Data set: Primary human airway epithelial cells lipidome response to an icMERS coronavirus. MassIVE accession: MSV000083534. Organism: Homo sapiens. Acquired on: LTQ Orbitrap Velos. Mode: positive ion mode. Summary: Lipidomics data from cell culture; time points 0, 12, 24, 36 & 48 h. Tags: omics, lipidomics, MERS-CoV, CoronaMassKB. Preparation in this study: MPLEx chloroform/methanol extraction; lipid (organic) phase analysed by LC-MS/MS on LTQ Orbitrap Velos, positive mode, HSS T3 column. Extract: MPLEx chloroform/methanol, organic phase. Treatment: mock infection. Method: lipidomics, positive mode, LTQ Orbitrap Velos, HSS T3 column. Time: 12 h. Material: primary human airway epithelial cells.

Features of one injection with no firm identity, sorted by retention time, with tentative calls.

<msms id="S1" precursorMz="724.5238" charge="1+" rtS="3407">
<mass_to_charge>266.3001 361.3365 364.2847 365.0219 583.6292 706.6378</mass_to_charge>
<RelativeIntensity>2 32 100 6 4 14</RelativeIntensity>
<assignment>"" "" "C22H38NO3+" "" "" ""</assignment>
</msms>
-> The ion is C41H75NO7P+. This scan alone may not settle the call.

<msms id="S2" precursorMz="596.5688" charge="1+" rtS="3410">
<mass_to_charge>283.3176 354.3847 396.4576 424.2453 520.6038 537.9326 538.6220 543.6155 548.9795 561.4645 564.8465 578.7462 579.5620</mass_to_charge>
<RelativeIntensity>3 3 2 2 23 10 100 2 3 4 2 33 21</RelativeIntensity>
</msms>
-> Likely inorganic or metal-containing ion.

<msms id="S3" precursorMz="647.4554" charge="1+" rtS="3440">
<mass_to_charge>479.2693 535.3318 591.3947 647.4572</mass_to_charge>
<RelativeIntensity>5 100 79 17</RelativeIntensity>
<assignment>"C30H40O3P+" "C34H48O3P+" "C38H56O3P+" "precursor"</assignment>
</msms>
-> [M+H]+ of C42H63O3P, probably Irgafos 168, CC(C)(C)c1ccc(OP(Oc2ccc(C(C)(C)C)cc2C(C)(C)C)Oc2ccc(C(C)(C)C)cc2C(C)(C)C)c(C(C)(C)C)c1.
Candidates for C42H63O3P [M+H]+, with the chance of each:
  0.83 Irgafos 168, CC(C)(C)c1ccc(OP(Oc2ccc(C(C)(C)C)cc2C(C)(C)C)Oc2ccc(C(C)(C)C)cc2C(C)(C)C)c(C(C)(C)C)c1
  0.17 not listed

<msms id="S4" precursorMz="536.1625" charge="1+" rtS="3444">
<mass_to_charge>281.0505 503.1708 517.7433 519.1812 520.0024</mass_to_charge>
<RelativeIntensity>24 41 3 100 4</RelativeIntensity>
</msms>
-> Likely siloxane background ion. This scan alone may not settle the call.

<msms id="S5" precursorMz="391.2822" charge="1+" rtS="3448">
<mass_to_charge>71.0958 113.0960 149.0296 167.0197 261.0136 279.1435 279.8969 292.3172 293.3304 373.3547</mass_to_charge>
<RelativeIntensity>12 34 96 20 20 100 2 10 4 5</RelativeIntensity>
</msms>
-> Best ion formula, uncertain: C24H39O4+. Some main peaks are unassigned, so the spectrum may be mixed.

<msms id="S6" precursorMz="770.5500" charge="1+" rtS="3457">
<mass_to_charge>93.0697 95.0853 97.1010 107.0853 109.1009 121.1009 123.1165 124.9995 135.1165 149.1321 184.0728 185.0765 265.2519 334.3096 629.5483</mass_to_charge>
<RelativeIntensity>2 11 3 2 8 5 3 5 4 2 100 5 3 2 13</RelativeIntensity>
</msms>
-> Small ions: 109.1009 C8H13+, 95.0853 C7H11+.

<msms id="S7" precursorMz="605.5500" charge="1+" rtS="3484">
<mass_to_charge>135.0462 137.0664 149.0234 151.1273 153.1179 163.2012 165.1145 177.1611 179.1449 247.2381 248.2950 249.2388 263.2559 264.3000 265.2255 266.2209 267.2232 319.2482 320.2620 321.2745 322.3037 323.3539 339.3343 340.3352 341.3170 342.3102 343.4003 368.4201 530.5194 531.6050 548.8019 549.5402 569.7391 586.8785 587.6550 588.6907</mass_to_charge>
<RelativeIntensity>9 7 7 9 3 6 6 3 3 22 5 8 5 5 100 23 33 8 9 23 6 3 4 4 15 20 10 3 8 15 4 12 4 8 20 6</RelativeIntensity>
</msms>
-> The ion is C39H73O4+. This scan alone may not settle the call.

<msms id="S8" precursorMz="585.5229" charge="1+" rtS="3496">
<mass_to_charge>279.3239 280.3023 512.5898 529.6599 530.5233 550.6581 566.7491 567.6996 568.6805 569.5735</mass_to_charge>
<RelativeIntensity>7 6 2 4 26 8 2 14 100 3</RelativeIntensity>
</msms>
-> Likely inorganic or metal-containing ion.

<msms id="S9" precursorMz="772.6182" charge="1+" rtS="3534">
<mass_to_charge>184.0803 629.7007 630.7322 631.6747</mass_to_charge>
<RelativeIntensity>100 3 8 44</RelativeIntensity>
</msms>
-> Best ion formula, uncertain: C44H87NO7P+.

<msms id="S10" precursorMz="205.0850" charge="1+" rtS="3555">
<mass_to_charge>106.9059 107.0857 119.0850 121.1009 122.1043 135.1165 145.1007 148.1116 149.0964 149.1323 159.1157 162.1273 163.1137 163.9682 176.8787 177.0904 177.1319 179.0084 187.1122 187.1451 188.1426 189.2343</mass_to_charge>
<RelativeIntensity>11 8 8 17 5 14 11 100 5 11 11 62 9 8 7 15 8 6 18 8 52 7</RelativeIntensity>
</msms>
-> Best ion formula, uncertain: C12H13O3+. This spectrum alone may not be enough to confirm it.

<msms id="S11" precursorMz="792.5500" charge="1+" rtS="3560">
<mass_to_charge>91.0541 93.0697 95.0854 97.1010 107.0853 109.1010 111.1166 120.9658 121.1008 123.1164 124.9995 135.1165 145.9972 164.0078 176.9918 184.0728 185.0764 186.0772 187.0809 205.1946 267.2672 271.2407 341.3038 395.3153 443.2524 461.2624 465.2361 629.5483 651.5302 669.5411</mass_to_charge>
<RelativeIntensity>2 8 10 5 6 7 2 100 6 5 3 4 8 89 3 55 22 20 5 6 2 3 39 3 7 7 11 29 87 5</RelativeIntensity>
<assignment>"" "C7H9+" "C7H11+" "C7H13+" "C8H11+" "C8H13+" "" "" "C9H13+" "C9H15+" "" "" "C2H6NNaO3P+" "C2H8NNaO4P+" "" "" "" "" "" "C15H25+" "" "" "C21H41O3+" "" "" "C21H43NaO7P+" "C23H39NaO6P+" "" "C41H72NaO4+" ""</assignment>
</msms>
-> The ion is C43H80NNaO8P+.

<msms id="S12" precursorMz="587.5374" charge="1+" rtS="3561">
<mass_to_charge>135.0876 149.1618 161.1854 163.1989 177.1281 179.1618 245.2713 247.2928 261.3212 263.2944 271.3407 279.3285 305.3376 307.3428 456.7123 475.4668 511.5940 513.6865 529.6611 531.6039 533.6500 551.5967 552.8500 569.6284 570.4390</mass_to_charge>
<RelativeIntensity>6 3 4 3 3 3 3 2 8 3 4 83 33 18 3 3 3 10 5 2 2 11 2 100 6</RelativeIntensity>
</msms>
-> Best ion formula, uncertain: C39H71O3+. This scan alone may not settle the call. Some main peaks are unassigned, so the spectrum may be mixed.

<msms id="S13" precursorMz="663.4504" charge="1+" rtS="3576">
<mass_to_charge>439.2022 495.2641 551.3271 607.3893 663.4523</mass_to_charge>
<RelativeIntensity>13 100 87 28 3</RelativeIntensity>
<assignment>"C26H32O4P+" "C30H40O4P+" "C34H48O4P+" "C38H56O4P+" "precursor"</assignment>
</msms>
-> [M+H]+ of C42H63O4P, probably Tris(2,4-di-tert-butylphenyl)phosphate, CC(C)(C)c1ccc(OP(=O)(Oc2ccc(C(C)(C)C)cc2C(C)(C)C)Oc2ccc(C(C)(C)C)cc2C(C)(C)C)c(C(C)(C)C)c1.
Candidates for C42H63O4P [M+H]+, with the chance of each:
  0.80 Tris(2,4-di-tert-butylphenyl)phosphate, CC(C)(C)c1ccc(OP(=O)(Oc2ccc(C(C)(C)C)cc2C(C)(C)C)Oc2ccc(C(C)(C)C)cc2C(C)(C)C)c(C(C)(C)C)c1
  0.04 tris(3,5-ditert-butylphenyl) phosphate, CC(C)(C)c1cc(OP(=O)(Oc2cc(C(C)(C)C)cc(C(C)(C)C)c2)Oc2cc(C(C)(C)C)cc(C(C)(C)C)c2)cc(C(C)(C)C)c1
  0.16 not listed

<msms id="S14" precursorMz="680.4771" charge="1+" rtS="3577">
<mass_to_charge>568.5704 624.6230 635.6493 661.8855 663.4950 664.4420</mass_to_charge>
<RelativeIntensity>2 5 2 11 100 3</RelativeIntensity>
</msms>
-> Best ion formula, uncertain: C42H67NO4P+. This ion alone may not settle the call. Some main peaks are unassigned, so the spectrum may be mixed.

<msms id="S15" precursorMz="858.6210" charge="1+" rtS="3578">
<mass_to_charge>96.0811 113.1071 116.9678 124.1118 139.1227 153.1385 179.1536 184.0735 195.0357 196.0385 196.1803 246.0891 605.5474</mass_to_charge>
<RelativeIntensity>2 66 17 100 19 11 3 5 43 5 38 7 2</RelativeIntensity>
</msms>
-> Small ions: 153.1385 C9H17N2+, 139.1227 C8H15N2+, 124.1118 C8H14N+, 113.1071 C6H13N2+.

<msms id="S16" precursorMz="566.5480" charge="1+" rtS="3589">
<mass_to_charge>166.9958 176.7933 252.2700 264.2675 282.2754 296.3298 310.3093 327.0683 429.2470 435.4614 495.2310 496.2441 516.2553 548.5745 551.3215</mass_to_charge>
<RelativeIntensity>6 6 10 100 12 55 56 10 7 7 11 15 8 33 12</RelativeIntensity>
<assignment>"" "" "" "C18H34N+" "" "C20H42N+" "C20H40NO+" "" "" "" "" "" "" "" ""</assignment>
</msms>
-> Likely the lipid Cer 36:1;O2 (C36H71NO3, [M+H]+).
